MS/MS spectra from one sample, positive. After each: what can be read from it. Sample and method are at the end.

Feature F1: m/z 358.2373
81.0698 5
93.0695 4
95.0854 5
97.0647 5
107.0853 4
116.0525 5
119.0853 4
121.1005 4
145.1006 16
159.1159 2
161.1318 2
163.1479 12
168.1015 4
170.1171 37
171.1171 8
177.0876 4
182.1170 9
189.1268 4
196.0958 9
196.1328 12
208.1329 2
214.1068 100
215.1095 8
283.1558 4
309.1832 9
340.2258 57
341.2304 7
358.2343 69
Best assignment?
Mass differences fit H2O to 340.2258. Fragments with one fitting formula: 170.1171 C9H16NO2+, 163.1479 C12H19+, 145.1006 C11H13+, 95.0854 C7H11+. tR 11.9 min.

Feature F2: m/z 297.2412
55.0544 17 C4H7+
57.0701 14 C4H9+
59.0491 6 C3H7O+
67.0542 36 C5H7+
69.0699 25 C5H9+
71.0854 43 C5H11+
72.0444 19
73.0281 6 C3H5O2+
81.0697 40 C6H9+
83.0853 20 C6H11+
87.0439 14 C4H7O2+
88.0214 7
93.0697 16 C7H9+
95.0853 49 C7H11+
97.1009 19 C7H13+
99.0803 37 C6H11O+
100.0755 100
107.0852 20 C8H11+
109.1009 30 C8H13+
116.0525 19
121.1008 15 C9H13+
123.1170 5 C9H15+
125.0958 15 C8H13O+
133.0857 5
135.0798 6 C9H11O+
135.1165 17 C10H15+
137.1321 7 C10H17+
147.1166 18 C11H15+
149.1320 7 C11H17+
153.1270 5 C10H17O+
163.1477 8 C12H19+
183.1376 8 C11H19O2+
243.2094 7 C18H27+ (3 H2O lost)
256.2626 55
261.2212 16 C18H29O+ (2 H2O lost)
279.2307 37 C18H31O2+ (H2O lost)
Which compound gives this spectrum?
C18H33O3+; most likely C18H32O3 as [M+H]+. No structure assigned. Estimated probability 0.75. tR 11.9 min.

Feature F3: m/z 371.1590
54.0341 8 C3H4N+
57.0702 3
69.0700 3
71.0854 5 C5H11+
81.0445 100 C4H5N2+
81.0698 2
95.0852 12 C7H11+
97.1011 3
101.0597 6 C5H9O2+
111.0437 8 C6H7O2+
123.0803 6 C8H11O+
129.0547 14 C6H9O3+
147.0648 18 C6H11O4+
182.1178 2
200.0912 5 C9H14NO4+
214.1076 3
231.0761 6 C12H11N2O3+
249.0865 11 C12H13N2O4+
344.1726 2
354.2419 7
371.1585 11 C20H23N2O5+ precursor
What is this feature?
Ion formula probably C20H23N2O5+. This ion alone may not settle the call. Estimated probability 0.70. tR 11.9 min.

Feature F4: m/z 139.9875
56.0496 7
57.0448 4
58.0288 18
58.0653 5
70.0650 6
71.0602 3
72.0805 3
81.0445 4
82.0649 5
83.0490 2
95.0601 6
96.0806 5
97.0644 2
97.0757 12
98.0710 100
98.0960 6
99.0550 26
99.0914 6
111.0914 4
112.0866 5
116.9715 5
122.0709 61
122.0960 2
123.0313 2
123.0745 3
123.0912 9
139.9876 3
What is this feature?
No annotation. tR 11.9 min.

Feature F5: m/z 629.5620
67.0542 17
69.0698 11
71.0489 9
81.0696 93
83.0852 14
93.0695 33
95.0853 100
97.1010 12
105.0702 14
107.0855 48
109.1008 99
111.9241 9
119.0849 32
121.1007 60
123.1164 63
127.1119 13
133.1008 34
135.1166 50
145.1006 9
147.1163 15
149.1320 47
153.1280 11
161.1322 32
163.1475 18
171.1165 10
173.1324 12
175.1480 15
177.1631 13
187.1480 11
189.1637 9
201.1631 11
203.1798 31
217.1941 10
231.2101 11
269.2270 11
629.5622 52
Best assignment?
Tentative formulas, best first: C45H73O+ (95% of fragment height); C38H78O4P+ (95% of fragment height). Fragments with one fitting formula: 173.1324 C13H17+, 171.1165 C13H15+, 163.1475 C12H19+, 161.1322 C12H17+, 149.1320 C11H17+, 147.1163 C11H15+, 145.1006 C11H13+, 135.1166 C10H15+, 133.1008 C10H13+, 127.1119 C8H15O+, 123.1164 C9H15+, 121.1007 C9H13+, 119.0849 C9H11+, 109.1008 C8H13+, 107.0855 C8H11+, 105.0702 C8H9+, 97.1010 C7H13+, 95.0853 C7H11+, 93.0695 C7H9+, 83.0852 C6H11+, 81.0696 C6H9+, 71.0489 C4H7O+, 69.0698 C5H9+, 67.0542 C5H7+. tR 11.9 min.

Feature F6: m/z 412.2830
69.0698 3
95.0852 5 C7H11+
97.0645 4 C6H9O+
105.0695 2
107.0852 3
109.1009 4 C8H13+
119.0852 4 C9H11+
121.1010 3
126.0545 3
140.0338 4
143.0852 10 C11H11+
145.1008 2
147.1163 2
161.1321 3
170.1170 17 C9H16NO2+
171.1169 2
182.1171 72 C10H16NO2+
183.1202 5
196.0962 11 C10H14NO3+
196.1328 8 C11H18NO2+
199.1475 4
201.1630 4 C15H21+
213.1631 14 C16H21+
214.1067 100
215.1102 6
215.1786 2
217.1944 8 C16H25+
224.1638 7 C13H22NO2+
225.1633 11 C17H21+
231.1736 8 C16H23O+
243.1736 4
355.2125 2
384.2885 7 C25H38NO2+ (CO lost)
394.2726 20 C26H36NO2+ (H2O lost)
395.2756 3
412.2830 41 C26H38NO3+ precursor
Which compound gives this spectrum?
Ion formula C26H38NO3+; adduct and structure open. Likely class: Prenol lipids. Estimated probability 0.99. tR 11.9 min.

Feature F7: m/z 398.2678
55.0543 3
69.0699 4
81.0696 7 C6H9+
83.0489 4
83.0850 3
95.0490 4
95.0853 14 C7H11+
105.0699 4
107.0852 3
109.1006 8 C8H13+
119.0847 4
121.1006 4
135.1165 4 C10H15+
143.0850 10 C11H11+
145.1014 3
147.1161 12 C11H15+
156.1015 16 C8H14NO2+
161.1320 8 C12H17+
168.1014 77 C9H14NO2+
170.0444 3
175.1480 3
182.0810 8 C9H12NO3+
182.1172 11 C10H16NO2+
200.0912 100
201.0933 3
201.1627 3
203.1784 3
210.1485 8 C12H20NO2+
213.1640 19 C16H21+
214.1067 23
217.1948 4
225.1636 14 C17H21+
231.1740 10 C16H23O+
370.2729 10 C24H36NO2+ (CO lost)
380.2583 20 C25H34NO2+ (H2O lost)
398.2674 54 C25H36NO3+ precursor
Annotation?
Ion formula probably C25H36NO3+. Estimated probability 0.59. tR 12.0 min.
Possible structures (probability): CC1CC(C)C2C(C=CC(C3(C)OC3C)C2C(=O)C2=C(O)C(C(C)C)N(C)C2=O)C1 as [M+H-H2O]+, p=0.14 | CC=C(C)C1C(C)=CC2C=CCC(C)C2C1C(O)=C1C(=O)C(C(C)C)N(C)C1=O as [M+H]+ (in silico), p=0.04 | other, p=0.82

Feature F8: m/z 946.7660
67.0542 84 C5H7+
69.0698 34 C5H9+
71.0854 20 C5H11+
79.0540 27 C6H7+
81.0697 100 C6H9+
83.0853 30 C6H11+
91.0539 19 C7H7+
93.0697 43 C7H9+
95.0853 86 C7H11+
97.1009 24 C7H13+
99.0803 18 C6H11O+
105.0696 15 C8H9+
107.0853 32 C8H11+
109.1009 64 C8H13+
111.0800 12 C7H11O+
119.0852 22 C9H11+
121.1008 37 C9H13+
123.1164 24 C9H15+
133.1006 21 C10H13+
135.1164 28 C10H15+
147.1165 22 C11H15+
149.1321 22 C11H17+
151.1112 13 C10H15O+
161.1321 18 C12H17+
261.2202 14 C18H29O+
263.2358 13 C18H31O+
277.2154 31 C18H29O2+
337.2727 23 C21H37O3+
489.3526 14
491.3716 51 C30H51O5+
531.4030 48 C33H55O5+
599.5018 70 C39H67O4+
600.5049 18
613.4792 43 C39H65O5+
617.5062 14
631.4882 24
Best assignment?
Ion formula probably C57H104NO9+. tR 12.0 min.

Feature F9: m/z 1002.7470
71.0854 2
79.0540 3
81.0696 13 C6H9+
83.0853 4 C6H11+
93.0697 4 C7H9+
95.0852 12 C7H11+
97.1009 3
107.0854 3
109.1009 6 C8H13+
120.9658 21
121.1008 3
123.1164 3
135.1161 2
263.2359 2
304.2622 3
306.2781 100 C20H36NO+
307.2814 12
308.2935 4 C20H38NO+
328.2597 3
426.2365 14
427.2394 5
428.2509 5
551.5020 2
575.5010 4
576.5038 3
577.5148 3
597.4844 5
598.4863 5
599.5005 27 C39H67O4+
600.5043 6
695.4572 3
696.4612 3
697.4713 5
1002.7330 5
What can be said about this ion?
Ion formula probably C59H105NO9P+. This ion alone may not settle the call. Estimated probability 0.75. tR 12.0 min.

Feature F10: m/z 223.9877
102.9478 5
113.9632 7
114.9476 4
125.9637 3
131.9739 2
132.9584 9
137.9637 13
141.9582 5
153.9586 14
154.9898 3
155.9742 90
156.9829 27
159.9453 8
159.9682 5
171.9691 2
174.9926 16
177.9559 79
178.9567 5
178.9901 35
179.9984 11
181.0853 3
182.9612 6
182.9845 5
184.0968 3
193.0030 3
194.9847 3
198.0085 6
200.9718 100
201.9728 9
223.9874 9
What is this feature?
Likely inorganic or metal-containing ion. Estimated probability 0.80. tR 12.1 min.

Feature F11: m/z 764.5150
57.0700 5 C4H9+
67.0542 9 C5H7+
69.0698 8 C5H9+
81.0696 14 C6H9+
83.0852 8 C6H11+
86.0962 5 C5H12N+
93.0696 5 C7H9+
95.0853 14 C7H11+
97.1009 6 C7H13+
109.1009 8 C8H13+
120.9657 100
121.1008 5 C9H13+
164.0078 42 C2H8NNaO4P+
184.0728 47
185.0763 15
186.0774 11
195.0024 6 C3H9NaO6P+
236.1488 5 C10H22NO5+
306.2781 8 C20H36NO+
308.2931 4 C20H38NO+
313.2727 5 C19H37O3+
328.2597 6 C20H35NNaO+
337.2724 13 C21H37O3+
339.2880 23 C21H39O3+
426.2363 28 C20H38NNaO5P+
427.2390 5
428.2516 12 C20H40NNaO5P+
457.2308 22 C21H39NaO7P+
458.2345 7
459.2461 34 C21H41NaO7P+
460.2494 4
575.5014 11
601.5178 6 C39H69O4+
623.4975 13 C39H68NaO4+
721.4743 6 C39H71NaO8P+ (C2H5N lost)
764.5140 14 C41H76NNaO8P+ precursor
What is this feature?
Ion formula probably C41H76NNaO8P+. Estimated probability 0.78. tR 12.1 min.

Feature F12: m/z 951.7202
67.0541 5 C5H7+
69.0698 2 C5H9+
71.0853 1 C5H11+
79.0540 1 C6H7+
81.0696 5 C6H9+
83.0853 2 C6H11+
86.0960 1
93.0698 2 C7H9+
95.0852 4 C7H11+
97.1008 1 C7H13+
107.0850 1 C8H11+
109.1008 3 C8H13+
119.0852 1 C9H11+
120.9657 1
121.1006 2 C9H13+
123.1164 1 C9H15+
135.1163 1 C10H15+
146.9813 3
184.0732 1
198.9737 2
306.2783 4
335.2184 3 C18H32NaO4+
351.2105 1 C27H27+
353.2285 16 C18H34NaO5+
354.2326 1
461.2013 2
547.4663 1 C33H64NaO4+
599.4995 2
655.4882 2 C39H68NaO6+
669.4668 3 C39H66NaO7+
670.4735 2
671.4827 22 C39H68NaO7+
672.4865 4
783.5685 2
815.4725 2
951.7214 100 C57H100NaO9+ precursor
What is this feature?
Ion formula probably C57H100NaO9+. tR 12.1 min.

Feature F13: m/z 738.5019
57.0700 8 C4H9+
67.0542 10 C5H7+
69.0698 5 C5H9+
71.0854 8 C5H11+
81.0696 14 C6H9+
83.0853 6 C6H11+
85.1010 4 C6H13+
93.0696 4 C7H9+
95.0852 15 C7H11+
97.1009 4 C7H13+
109.1008 7 C8H13+
120.9657 100
123.1163 4 C9H15+
161.9924 4
164.0078 61 C2H8NNaO4P+
184.0726 5
195.0023 7 C3H9NaO6P+
304.2624 12 C20H34NO+
306.2781 26 C20H36NO+
307.2819 4
313.2726 34 C19H37O3+
314.2757 4
328.2598 7 C20H35NNaO+
337.2720 5 C21H37O3+
402.2366 4 C18H38NNaO5P+
415.2207 4 C19H37NaO6P+
426.2363 27 C20H38NNaO5P+
427.2396 4
433.2309 52 C19H39NaO7P+
434.2343 6
457.2306 7 C21H39NaO7P+
575.5013 10
597.4841 26
598.4871 8
695.4583 9 C37H69NaO8P+ (C2H5N lost)
738.5004 19 C39H74NNaO8P+ precursor
What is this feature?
Ion formula probably C39H74NNaO8P+. Likely class: Glycerophospholipids. Estimated probability 0.81. tR 12.1 min.

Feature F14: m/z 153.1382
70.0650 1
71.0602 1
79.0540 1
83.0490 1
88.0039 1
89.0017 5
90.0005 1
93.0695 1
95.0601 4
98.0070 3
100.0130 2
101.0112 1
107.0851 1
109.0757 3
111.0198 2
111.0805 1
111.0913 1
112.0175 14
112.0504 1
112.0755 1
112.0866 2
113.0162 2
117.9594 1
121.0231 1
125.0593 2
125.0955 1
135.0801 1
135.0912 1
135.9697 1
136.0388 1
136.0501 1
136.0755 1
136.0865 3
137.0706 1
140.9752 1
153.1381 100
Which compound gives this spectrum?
Ion formula probably C9H17N2+. This ion alone may not settle the call. tR 12.1 min.

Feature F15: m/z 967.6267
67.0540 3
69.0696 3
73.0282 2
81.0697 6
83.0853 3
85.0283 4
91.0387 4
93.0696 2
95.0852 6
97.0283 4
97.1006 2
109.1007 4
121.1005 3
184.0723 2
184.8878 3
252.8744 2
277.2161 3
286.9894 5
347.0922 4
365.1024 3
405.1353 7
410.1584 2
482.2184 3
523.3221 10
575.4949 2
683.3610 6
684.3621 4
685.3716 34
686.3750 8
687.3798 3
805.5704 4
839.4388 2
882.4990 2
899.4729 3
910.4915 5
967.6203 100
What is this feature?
Fragments with one fitting formula: 121.1005 C9H13+, 109.1007 C8H13+, 97.1006 C7H13+, 97.0283 C5H5O2+, 95.0852 C7H11+, 93.0696 C7H9+, 91.0387 C3H7O3+, 85.0283 C4H5O2+, 83.0853 C6H11+, 81.0697 C6H9+, 73.0282 C3H5O2+, 69.0696 C5H9+, 67.0540 C5H7+. tR 12.1 min.

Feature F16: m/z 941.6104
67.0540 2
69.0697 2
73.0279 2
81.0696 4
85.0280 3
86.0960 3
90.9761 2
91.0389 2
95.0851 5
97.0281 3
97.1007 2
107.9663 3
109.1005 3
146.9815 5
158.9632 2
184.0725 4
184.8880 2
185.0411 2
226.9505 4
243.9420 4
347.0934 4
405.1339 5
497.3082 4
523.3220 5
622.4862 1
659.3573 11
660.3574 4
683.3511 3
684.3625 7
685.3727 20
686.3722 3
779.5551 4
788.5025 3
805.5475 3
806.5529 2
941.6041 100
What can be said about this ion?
Fragments with one fitting formula: 109.1005 C8H13+, 97.1007 C7H13+, 97.0281 C5H5O2+, 95.0851 C7H11+, 91.0389 C3H7O3+, 86.0960 C5H12N+, 85.0280 C4H5O2+, 81.0696 C6H9+, 73.0279 C3H5O2+, 69.0697 C5H9+, 67.0540 C5H7+. tR 12.1 min.

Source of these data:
Species named by the depositors: Alternaria
Instrument: Q Exactive
Preparation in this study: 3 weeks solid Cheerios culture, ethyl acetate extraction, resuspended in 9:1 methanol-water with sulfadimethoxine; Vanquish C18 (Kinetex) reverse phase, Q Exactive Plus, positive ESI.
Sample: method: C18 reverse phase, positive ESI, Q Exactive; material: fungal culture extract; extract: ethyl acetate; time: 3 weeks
Dataset: Chemical and Genetic Fungal Diversity
